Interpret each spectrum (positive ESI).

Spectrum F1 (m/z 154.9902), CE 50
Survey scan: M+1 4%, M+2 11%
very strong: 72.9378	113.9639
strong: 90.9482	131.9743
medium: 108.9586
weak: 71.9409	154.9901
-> Reads as inorganic or metal-containing ion. RT = 272 s

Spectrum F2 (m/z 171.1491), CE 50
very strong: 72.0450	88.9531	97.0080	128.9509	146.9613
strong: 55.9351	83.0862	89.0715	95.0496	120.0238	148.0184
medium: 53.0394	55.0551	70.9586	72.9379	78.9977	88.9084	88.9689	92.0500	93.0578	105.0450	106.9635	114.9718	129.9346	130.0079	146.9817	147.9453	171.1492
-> Best ion formula, uncertain: C9H19N2O+. Some main peaks are unassigned, so the spectrum may be mixed. The spectrum may be mixed. RT = 272 s

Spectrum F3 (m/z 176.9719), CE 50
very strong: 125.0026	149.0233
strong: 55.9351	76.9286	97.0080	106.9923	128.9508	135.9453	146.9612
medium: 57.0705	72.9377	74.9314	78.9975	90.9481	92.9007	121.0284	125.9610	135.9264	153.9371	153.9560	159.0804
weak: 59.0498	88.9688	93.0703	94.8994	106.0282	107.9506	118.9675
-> Likely iron adduct ion: FeC3H7NO4+. This scan alone may not settle the call. The spectrum may be mixed. RT = 272 s

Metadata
MS platform: Thermo Q Exactive HF hybrid Orbitrap
Run type: pooled QC
Run details: material: Phytoplankton
Data set: Kīlauea lava fuels phytoplankton bloom in the North Pacific Ocean - study of particulate metabolites
